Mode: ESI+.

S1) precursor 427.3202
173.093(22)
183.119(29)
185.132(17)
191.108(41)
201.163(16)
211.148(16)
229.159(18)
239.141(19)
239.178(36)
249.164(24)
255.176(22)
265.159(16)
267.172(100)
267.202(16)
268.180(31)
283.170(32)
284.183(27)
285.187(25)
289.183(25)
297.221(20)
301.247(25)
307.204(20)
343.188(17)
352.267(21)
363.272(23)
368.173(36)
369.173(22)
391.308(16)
Best ion formula, uncertain: C28H43O3+. Much of the strong signal is not assigned to this ion. It comes off at 7.8 min.

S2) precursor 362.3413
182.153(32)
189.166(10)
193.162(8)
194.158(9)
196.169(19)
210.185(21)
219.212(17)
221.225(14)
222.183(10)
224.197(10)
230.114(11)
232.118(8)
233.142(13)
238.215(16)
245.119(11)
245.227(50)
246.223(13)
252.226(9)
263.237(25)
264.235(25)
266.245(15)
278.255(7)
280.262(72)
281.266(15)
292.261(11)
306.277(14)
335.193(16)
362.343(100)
The ion is C24H44NO+. A better scan would help confirm this. It comes off at 7.7 min.

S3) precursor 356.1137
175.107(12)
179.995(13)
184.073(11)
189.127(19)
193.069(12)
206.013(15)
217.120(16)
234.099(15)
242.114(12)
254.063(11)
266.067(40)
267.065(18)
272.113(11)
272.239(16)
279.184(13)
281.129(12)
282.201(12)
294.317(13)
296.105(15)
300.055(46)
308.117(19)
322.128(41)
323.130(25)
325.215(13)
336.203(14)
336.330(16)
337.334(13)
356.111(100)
Best ion formula, uncertain: C20H22NOS2+. A better scan would help confirm this. It comes off at 7.6 min.

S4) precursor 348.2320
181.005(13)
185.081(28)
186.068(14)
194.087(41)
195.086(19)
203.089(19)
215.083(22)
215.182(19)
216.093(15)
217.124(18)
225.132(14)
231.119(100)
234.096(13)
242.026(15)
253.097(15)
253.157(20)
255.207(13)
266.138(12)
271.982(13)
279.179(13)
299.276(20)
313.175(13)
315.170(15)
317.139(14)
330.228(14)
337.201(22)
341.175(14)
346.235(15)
Best ion formula, uncertain: C24H30NO+. Much of the strong signal is not assigned to this ion. It comes off at 7.7 min.

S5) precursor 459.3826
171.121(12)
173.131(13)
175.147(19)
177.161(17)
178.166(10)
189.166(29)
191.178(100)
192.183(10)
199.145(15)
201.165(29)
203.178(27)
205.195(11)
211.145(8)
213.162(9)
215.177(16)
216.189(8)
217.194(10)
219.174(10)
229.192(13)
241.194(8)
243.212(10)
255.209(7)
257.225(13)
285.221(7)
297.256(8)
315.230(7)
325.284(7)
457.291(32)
Ion C30H51O3+, likely [M+H]+ of C30H50O3; structure open. It comes off at 7.8 min.

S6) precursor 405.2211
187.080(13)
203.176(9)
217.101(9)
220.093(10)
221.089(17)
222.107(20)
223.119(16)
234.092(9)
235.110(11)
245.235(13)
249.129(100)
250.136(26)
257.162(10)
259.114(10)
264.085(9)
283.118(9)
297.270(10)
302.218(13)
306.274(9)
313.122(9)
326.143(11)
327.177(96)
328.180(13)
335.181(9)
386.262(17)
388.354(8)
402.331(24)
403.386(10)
Best ion formula, uncertain: C30H29O+. A better scan would help confirm this. It comes off at 7.9 min.

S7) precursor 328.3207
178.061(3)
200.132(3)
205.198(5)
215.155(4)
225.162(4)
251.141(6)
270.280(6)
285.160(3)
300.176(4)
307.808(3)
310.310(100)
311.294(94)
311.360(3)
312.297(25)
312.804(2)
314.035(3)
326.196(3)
Tentatively NAE 18:0, CCCCCCCCCCCCCCCCCC(=O)NCCO or a related isomer (C20H41NO2, [M+H]+). A better scan would help confirm this. It comes off at 8.2 min.
Peak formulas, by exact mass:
- m/z 310.310 C20H40NO+ (H2O lost)
- m/z 311.294 C20H39O2+ (NH3 lost)
Structure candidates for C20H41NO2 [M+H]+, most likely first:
- NAE 18:0, CCCCCCCCCCCCCCCCCC(=O)NCCO 21%
- not listed 79%

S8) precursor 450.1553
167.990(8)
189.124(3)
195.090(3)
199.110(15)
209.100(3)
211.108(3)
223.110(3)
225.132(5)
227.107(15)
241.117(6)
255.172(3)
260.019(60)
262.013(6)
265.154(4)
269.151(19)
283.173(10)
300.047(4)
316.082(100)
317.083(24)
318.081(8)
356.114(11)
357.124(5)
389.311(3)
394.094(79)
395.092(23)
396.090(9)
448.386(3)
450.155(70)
Best ion formula, uncertain: C26H28NO2S2+. It comes off at 7.6 min.
Peak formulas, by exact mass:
- m/z 225.132 C13H21OS+
- m/z 227.107 C15H15O2+
- m/z 260.019 C13H10NOS2+
- m/z 316.082 C17H18NOS2+
- m/z 356.114 C20H22NOS2+ (C6H6O lost)
- m/z 394.094 C22H20NO2S2+ (C4H8 lost)
- m/z 450.155 C26H28NO2S2+ (precursor)

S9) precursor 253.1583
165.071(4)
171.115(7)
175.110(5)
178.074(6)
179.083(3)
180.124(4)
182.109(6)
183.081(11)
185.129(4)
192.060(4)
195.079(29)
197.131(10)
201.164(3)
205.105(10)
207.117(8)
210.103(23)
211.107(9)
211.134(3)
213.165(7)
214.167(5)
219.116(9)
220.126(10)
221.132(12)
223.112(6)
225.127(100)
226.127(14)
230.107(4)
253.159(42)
Best ion formula, uncertain: C18H21O+. It comes off at 7.7 min.
Peak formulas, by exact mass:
- m/z 165.071 C13H9+ (C5H12O lost)
- m/z 183.081 C13H11O+ (C5H10 lost)
- m/z 207.117 C16H15+ (C2H6O lost)
- m/z 210.103 C15H14O+•
- m/z 219.116 C17H15+ (CH6O lost)
- m/z 221.132 C17H17+ (CH4O lost)
- m/z 223.112 C16H15O+ (C2H6 lost)
- m/z 225.127 C16H17O+ (C2H4 lost)
- m/z 253.159 C18H21O+ (precursor)

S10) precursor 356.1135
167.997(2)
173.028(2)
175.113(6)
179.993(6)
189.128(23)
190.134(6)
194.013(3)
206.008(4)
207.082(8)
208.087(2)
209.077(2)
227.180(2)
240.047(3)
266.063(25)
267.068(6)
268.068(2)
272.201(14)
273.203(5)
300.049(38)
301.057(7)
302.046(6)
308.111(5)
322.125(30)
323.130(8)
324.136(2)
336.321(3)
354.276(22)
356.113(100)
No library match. No confident formula. Precursor loses H2S to 322.125, CH4S to 308.111. It comes off at 7.7 min.

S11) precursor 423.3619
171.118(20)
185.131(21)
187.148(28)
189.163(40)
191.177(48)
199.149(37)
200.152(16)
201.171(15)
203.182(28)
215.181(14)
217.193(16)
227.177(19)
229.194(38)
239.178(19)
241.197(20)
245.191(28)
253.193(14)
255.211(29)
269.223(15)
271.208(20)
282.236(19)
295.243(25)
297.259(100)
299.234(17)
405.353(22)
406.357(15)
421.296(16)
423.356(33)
Best ion formula, uncertain: C30H47O+. It comes off at 7.9 min.

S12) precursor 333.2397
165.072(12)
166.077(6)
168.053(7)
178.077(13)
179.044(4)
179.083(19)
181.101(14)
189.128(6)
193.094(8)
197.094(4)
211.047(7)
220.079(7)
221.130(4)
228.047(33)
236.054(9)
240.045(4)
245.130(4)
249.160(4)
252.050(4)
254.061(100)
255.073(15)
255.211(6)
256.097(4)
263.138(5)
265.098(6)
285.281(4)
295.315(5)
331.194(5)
Best ion formula, uncertain: C19H34NaO3+. Another ion of the same compound would help confirm this. Much of the strong signal is not assigned to this ion. It comes off at 7.5 min.

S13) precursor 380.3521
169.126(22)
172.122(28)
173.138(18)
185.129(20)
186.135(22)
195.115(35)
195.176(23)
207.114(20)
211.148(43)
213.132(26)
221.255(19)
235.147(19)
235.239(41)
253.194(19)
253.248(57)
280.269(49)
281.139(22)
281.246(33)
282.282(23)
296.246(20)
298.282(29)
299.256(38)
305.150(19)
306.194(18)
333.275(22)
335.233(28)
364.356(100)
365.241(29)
Best ion formula, uncertain: C24H46NO2+. Much of the strong signal is not assigned to this ion. It comes off at 8.2 min.

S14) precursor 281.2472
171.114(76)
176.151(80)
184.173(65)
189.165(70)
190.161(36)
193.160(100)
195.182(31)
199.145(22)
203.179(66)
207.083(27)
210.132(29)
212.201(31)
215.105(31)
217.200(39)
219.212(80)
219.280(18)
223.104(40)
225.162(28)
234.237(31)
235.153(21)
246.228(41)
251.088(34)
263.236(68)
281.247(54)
The ion is C18H33O2+. A better scan would help confirm this. Much of the strong signal is not assigned to this ion. It comes off at 8.2 min.

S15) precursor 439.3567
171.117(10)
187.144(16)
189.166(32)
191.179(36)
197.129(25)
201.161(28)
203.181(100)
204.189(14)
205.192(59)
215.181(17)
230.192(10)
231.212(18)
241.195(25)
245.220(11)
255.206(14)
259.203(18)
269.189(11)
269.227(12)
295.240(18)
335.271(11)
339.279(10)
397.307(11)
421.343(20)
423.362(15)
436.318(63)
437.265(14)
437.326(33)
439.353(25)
Best ion formula, uncertain: C30H47O2+. It comes off at 8.0 min.

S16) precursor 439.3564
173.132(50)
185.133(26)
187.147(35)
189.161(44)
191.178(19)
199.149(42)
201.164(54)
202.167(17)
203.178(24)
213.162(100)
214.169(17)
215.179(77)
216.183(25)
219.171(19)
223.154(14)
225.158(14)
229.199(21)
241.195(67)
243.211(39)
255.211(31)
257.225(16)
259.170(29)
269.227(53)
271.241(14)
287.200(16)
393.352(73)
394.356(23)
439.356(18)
The ion is C30H47O2+. It comes off at 7.8 min.

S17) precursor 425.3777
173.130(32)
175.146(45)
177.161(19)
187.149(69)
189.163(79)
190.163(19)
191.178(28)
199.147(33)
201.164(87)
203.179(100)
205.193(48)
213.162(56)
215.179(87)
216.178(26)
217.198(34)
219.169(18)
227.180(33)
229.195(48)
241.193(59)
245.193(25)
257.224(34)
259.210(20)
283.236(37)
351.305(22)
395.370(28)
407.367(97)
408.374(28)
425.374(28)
The ion is C30H49O+. It comes off at 8.0 min.

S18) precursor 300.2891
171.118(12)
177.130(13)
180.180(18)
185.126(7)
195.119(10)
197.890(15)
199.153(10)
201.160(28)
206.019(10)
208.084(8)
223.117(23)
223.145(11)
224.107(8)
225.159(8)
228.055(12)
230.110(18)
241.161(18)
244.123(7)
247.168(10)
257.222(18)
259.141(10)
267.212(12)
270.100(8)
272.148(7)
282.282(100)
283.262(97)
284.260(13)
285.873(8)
The ion is C18H38NO2+. It comes off at 7.5 min.

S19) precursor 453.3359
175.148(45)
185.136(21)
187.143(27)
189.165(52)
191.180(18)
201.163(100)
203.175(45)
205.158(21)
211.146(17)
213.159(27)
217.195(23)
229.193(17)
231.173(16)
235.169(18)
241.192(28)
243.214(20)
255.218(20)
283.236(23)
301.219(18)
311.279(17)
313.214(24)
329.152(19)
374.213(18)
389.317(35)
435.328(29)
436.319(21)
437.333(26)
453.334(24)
The ion is C30H45O3+. Much of the strong signal is not assigned to this ion. It comes off at 7.3 min.

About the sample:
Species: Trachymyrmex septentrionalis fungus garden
Acquired on: maXis
Extract: dichloromethane/methanol
Method: C18 reversed phase, ESI, maXis Q-TOF
Material: fungus garden
Title: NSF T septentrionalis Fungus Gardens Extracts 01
